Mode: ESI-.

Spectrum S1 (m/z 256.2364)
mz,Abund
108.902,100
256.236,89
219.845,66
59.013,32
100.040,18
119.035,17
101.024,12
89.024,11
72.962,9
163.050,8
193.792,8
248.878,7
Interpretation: Ion formula C16H31O2-; adduct and structure open. What was isolated is the M+1 isotope of that ion. The spectrum may be mixed. Observed at 253 s. Collision energy 35.

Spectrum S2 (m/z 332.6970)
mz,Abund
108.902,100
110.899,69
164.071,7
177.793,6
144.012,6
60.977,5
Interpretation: Reads as inorganic or metal-containing ion. This scan alone may not settle the call. Confidence 0.78. Observed at 254 s. Collision energy 35.

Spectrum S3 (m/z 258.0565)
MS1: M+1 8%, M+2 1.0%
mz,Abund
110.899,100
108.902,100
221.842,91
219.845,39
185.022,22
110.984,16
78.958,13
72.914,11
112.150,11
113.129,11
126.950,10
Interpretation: Reads as inorganic or metal-containing ion. Confidence 0.80. Observed at 252 s. Collision energy 35.

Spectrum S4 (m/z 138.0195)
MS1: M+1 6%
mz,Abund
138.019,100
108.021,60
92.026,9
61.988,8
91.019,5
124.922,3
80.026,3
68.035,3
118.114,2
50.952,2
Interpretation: Ion formula C6H4NO3-; adduct and structure open. Observed at 255 s. Collision energy 35.

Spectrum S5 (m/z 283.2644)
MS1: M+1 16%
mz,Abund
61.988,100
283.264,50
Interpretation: Best ion formula, uncertain: C18H35O2-. Much of the strong signal is not assigned to this ion. Observed at 253 s. Collision energy 35.

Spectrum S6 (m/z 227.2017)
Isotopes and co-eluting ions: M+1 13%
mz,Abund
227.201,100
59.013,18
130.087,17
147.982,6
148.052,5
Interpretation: Ion formula C14H27O2-; adduct and structure open. Observed at 250 s. Collision energy 35.

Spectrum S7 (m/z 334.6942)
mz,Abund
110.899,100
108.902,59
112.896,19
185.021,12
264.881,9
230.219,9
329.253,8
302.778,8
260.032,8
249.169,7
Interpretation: Reads as inorganic or metal-containing ion. Confidence 0.80. Observed at 251 s. Collision energy 35.

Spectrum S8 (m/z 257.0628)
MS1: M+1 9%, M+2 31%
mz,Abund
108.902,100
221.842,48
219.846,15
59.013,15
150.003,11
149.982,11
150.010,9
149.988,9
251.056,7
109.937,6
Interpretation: Ion formula C8H15ClNO6-; adduct and structure open. What was isolated is the M+1 isotope of that ion. Observed at 255 s. Collision energy 35.

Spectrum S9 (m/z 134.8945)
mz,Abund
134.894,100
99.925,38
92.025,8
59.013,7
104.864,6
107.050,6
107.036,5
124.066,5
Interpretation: Unassigned. Observed at 254 s. Collision energy 35.

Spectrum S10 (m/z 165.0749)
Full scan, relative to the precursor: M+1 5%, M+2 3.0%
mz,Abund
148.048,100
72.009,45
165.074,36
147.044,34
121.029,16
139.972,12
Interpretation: Ion formula C9H10NO2-; adduct and structure open. What was isolated is the M+1 isotope of that ion. Observed at 255 s. Collision energy 35.

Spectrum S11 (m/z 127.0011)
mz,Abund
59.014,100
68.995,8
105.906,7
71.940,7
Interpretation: Likely formula C3H6O4 ([M+Na-2H]-, ion C3H4NaO4-). Another ion of the same compound would help confirm this. Confidence 0.78. Observed at 251 s. Collision energy 35.
Peaks: 68.995 CH2NaO2- (C2H2O2 lost) | 59.014 C2H3O2- (CHNaO2 lost)

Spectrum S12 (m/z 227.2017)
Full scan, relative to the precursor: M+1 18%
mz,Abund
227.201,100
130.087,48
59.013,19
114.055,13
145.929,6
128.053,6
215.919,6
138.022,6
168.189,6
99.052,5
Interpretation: Ion formula C14H27O2-; adduct and structure open. Observed at 255 s. Collision energy 35.

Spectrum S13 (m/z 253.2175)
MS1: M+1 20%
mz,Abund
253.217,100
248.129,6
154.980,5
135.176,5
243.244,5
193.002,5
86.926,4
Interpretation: Best ion formula, uncertain: C16H29O2-. Observed at 250 s. Collision energy 35.

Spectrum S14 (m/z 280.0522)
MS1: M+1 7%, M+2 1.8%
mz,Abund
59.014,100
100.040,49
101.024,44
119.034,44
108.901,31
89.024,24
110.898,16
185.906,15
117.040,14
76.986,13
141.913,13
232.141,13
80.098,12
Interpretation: No annotation. Observed at 252 s. Collision energy 35.

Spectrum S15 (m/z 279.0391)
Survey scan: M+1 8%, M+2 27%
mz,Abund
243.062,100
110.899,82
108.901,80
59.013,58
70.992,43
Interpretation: Best ion formula, uncertain: C9H12ClN2O6-. This scan alone may not settle the call. Observed at 254 s. Collision energy 35.

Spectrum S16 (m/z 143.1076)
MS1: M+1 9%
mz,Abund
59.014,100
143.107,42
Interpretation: Likely formula C8H16O2 ([M-H]-, ion C8H15O2-). Confidence 0.87. Observed at 250 s. Collision energy 35.
Peaks: 143.107 precursor | 59.014 C2H3O2- (C6H12 lost)
Structure candidates for C8H16O2 [M-H]-, most likely first: 25% Hexyl acetate, CCCCCCOC(C)=O | 75% none of these

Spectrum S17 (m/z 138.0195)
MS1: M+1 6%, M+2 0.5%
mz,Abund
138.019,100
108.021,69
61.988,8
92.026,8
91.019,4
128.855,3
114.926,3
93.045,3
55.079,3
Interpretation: Ion formula C6H4NO3-; adduct and structure open. Observed at 251 s. Collision energy 35.

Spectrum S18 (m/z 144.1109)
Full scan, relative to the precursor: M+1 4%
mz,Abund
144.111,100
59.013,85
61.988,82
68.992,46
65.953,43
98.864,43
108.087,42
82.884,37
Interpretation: Best ion formula, uncertain: C8H15O2-. What was isolated is the M+1 isotope of that ion. Observed at 251 s. Collision energy 35.

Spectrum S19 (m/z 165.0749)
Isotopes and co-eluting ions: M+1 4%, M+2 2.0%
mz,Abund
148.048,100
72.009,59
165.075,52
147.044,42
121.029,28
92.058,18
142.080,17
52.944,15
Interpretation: Ion formula C9H10NO2-; adduct and structure open. What was isolated is the M+1 isotope of that ion. Observed at 250 s. Collision energy 35.

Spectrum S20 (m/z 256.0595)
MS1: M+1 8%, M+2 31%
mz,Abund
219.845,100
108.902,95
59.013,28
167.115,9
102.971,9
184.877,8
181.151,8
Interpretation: Reads as inorganic or metal-containing ion. Confidence 0.80. Observed at 250 s. Collision energy 35.

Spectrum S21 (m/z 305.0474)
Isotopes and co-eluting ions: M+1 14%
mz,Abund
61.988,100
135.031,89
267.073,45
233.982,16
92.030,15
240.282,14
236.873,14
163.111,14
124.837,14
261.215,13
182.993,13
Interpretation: Ion formula C10H12ClN4O5-; adduct and structure open. What was isolated is the M+2 isotope of that ion. Confidence 0.96. Observed at 254 s. Collision energy 35.

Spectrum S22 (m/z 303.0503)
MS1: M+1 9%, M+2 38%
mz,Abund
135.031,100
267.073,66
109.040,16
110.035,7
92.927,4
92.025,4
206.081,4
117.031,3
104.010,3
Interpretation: Likely Inosine, O=c1nc[nH]c2c1ncn2C1OC(CO)C(O)C1O (C10H12N4O5, [M+Cl]-). Confidence 0.77. Observed at 250 s. Collision energy 35.
Peaks: 267.073 C10H11N4O5- (HCl lost) | 135.031 C5H3N4O- (piece *n1cnc2c(=O)nc[nH]c21) | 110.035 C4H4N3O- (C6H8ClNO4 lost) | 109.040 C5H5N2O- (C5H7ClN2O4 lost)
Structure candidates for C10H12N4O5 [M+Cl]-, most likely first: 77% Inosine, O=c1nc[nH]c2c1ncn2C1OC(CO)C(O)C1O | 23% none of these

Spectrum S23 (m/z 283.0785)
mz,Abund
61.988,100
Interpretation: Best ion formula, uncertain: C8H15N2O9-. This scan alone may not settle the call. Confidence 0.71. The spectrum may be mixed. Observed at 256 s. Collision energy 35.

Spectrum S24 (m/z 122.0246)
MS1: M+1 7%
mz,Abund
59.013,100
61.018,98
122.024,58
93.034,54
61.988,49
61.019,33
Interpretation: Ion formula C6H4NO2-; adduct and structure open. This scan alone may not settle the call. Observed at 252 s. Collision energy 35.

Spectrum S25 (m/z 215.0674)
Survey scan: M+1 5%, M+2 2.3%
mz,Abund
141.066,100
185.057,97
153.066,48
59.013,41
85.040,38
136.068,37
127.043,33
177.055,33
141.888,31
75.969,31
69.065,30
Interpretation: Best ion formula, uncertain: C8H11N2O5-. Confidence 0.84. Observed at 253 s. Collision energy 35.
Peaks: 185.057 C7H9N2O4- (CH2O lost) | 153.066 C7H9N2O2- (CH2O3 lost) | 141.066 C6H9N2O2- (C2H2O3 lost) | 85.040 C3H5N2O- (C5H6O4 lost) | 59.013 C2H3O2- (C6H8N2O3 lost)
Structure candidates for C8H12N2O5 [M-H]-, most likely first: 13% O=C1CCC(C(=O)NC(CO)C(=O)O)N1 | 4% 3-[5-(hydroxymethyl)-3,6-dioxopiperazin-2-yl]propanoic acid, O=C(O)CCC1NC(=O)C(CO)NC1=O (in silico) | 83% none of these

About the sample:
Species: Vibrio cholerae
MS platform: Thermo Fusion Orbitrap
Method: hilic neg
Material: bacterial cells
Strain: N16961 background
Run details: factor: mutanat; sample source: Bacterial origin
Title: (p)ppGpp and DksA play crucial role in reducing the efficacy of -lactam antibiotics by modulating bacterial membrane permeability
